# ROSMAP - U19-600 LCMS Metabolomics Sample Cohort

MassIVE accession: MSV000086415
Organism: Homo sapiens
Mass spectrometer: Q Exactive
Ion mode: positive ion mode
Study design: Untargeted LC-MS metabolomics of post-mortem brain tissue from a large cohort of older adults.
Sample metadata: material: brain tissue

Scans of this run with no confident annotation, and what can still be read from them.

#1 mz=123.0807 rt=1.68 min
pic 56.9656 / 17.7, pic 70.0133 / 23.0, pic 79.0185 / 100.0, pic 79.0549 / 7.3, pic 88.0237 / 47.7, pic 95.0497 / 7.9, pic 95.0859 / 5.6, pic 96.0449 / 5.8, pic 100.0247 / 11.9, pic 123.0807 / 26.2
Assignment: Ion C8H11O+, likely [M+H]+ of C8H10O; structure open.

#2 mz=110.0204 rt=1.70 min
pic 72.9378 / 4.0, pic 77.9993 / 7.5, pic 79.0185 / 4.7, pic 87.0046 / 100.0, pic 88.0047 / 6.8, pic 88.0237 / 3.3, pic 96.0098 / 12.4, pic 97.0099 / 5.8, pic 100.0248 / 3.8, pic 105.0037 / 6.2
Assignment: Likely magnesium adduct ion: MgC2H4N3O+. A better scan would help confirm this.

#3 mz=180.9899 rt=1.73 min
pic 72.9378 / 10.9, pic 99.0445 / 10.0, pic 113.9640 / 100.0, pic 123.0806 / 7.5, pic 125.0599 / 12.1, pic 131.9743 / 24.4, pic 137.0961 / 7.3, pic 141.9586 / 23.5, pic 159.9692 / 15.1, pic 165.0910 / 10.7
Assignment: Reads as inorganic or metal-containing ion. A better scan would help confirm this.

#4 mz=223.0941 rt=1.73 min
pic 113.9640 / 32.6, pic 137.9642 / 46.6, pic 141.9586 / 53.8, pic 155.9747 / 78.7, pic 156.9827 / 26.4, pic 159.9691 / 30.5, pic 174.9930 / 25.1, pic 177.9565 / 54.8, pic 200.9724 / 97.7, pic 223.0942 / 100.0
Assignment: Composition C10H16NaO4+; not identified further. Another ion of the same compound would help confirm this. Much of the strong signal is not assigned to this ion.

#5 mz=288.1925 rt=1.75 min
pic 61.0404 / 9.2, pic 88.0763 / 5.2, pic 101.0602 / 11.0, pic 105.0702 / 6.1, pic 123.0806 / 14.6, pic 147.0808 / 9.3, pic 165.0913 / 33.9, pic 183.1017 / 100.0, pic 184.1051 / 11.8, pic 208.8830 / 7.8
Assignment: Best ion formula, uncertain: C13H26N3O4+. A better scan would help confirm this.
Fragment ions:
- m/z 88.0763 C4H10NO+
- m/z 101.0602 C5H9O2+
- m/z 105.0702 C8H9+
- m/z 123.0806 C8H11O+
- m/z 147.0808 C10H11O+
- m/z 165.0913 C10H13O2+
- m/z 183.1017 C10H15O3+

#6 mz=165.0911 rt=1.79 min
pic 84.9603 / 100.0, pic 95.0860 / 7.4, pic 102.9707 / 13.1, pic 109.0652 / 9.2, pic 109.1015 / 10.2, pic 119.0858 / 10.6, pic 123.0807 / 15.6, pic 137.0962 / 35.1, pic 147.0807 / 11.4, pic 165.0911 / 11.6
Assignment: Composition C10H13O2+; not identified further. May be an in-source fragment. Much of the strong signal is not assigned to this ion.

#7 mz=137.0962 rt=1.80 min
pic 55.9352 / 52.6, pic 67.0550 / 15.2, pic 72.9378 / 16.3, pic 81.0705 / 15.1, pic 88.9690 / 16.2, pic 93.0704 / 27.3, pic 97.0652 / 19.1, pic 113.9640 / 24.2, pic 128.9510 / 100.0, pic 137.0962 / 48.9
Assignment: Composition C9H13O+; not identified further. May be an in-source fragment. Much of the strong signal is not assigned to this ion.

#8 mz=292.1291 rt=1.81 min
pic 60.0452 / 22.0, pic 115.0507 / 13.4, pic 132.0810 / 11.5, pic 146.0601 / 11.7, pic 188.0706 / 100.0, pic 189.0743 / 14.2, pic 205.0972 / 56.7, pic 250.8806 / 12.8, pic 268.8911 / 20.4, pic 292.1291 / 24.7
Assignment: Likely NC(CO)C(=O)NC(Cc1c[nH]c2ccccc12)C(=O)O or a close isomer (C14H17N3O4, [M+H]+). Likely class: Carboxylic acids and derivatives.
Fragment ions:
- m/z 60.0452 C2H6NO+
- m/z 115.0507 C4H7N2O2+
- m/z 132.0810 C9H10N+
- m/z 146.0601 C9H8NO+
- m/z 188.0706 C11H10NO2+
- m/z 205.0972 C11H13N2O2+ loss of C3H5NO2
- m/z 292.1291 precursor
Candidates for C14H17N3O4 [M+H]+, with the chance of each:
- NC(CO)C(=O)NC(Cc1c[nH]c2ccccc12)C(=O)O 75%
- other 25%

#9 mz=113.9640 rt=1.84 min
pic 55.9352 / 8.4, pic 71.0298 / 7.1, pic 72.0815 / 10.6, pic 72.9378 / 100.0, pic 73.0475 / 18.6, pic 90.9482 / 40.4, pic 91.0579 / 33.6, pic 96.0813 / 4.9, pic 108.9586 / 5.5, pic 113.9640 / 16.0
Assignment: Likely iron adduct ion: FeC2H4NO+.

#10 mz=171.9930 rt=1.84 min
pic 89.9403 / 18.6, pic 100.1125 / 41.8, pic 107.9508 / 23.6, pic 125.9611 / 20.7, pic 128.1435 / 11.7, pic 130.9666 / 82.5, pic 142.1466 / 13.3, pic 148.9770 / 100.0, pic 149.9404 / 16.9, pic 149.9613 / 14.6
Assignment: Reads as inorganic or metal-containing ion.

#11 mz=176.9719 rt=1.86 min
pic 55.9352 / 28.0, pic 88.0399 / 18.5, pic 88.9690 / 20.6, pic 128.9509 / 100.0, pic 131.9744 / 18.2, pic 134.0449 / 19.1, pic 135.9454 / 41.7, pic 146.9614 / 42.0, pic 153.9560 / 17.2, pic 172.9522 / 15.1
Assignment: Reads as inorganic or metal-containing ion.

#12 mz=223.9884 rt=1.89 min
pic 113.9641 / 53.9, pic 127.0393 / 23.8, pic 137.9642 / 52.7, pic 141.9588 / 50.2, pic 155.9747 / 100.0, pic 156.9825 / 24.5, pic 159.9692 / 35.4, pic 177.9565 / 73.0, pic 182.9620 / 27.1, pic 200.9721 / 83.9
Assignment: Reads as inorganic or metal-containing ion. A better scan would help confirm this.

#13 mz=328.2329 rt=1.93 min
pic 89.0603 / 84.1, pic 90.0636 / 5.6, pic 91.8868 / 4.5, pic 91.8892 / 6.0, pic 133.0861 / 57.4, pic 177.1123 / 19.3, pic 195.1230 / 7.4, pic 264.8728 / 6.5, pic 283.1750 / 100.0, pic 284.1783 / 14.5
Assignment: Tentatively CCOCCOCCOCCOCCOCCOCCO (C14H30O7, [M+NH4]+). Likely class: Organooxygen compounds.
Fragment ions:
- m/z 89.0603 C4H9O2+
- m/z 133.0861 C6H13O3+
- m/z 177.1123 C8H17O4+
- m/z 195.1230 C8H19O5+
- m/z 283.1750 C12H27O7+ loss of C2H7N
Candidates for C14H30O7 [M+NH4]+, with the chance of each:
- CCOCCOCCOCCOCCOCCOCCO 62%
- other 38%

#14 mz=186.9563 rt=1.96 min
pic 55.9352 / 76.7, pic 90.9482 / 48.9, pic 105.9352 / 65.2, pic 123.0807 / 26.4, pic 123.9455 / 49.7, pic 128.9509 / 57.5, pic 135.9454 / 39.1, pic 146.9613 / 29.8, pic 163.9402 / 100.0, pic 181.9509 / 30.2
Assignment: Reads as inorganic or metal-containing ion.

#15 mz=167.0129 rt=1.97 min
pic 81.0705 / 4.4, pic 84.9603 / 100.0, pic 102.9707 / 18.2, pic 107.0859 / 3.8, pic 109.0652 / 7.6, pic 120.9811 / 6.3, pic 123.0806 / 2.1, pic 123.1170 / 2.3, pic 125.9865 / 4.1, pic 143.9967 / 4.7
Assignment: Reads as inorganic or metal-containing ion.
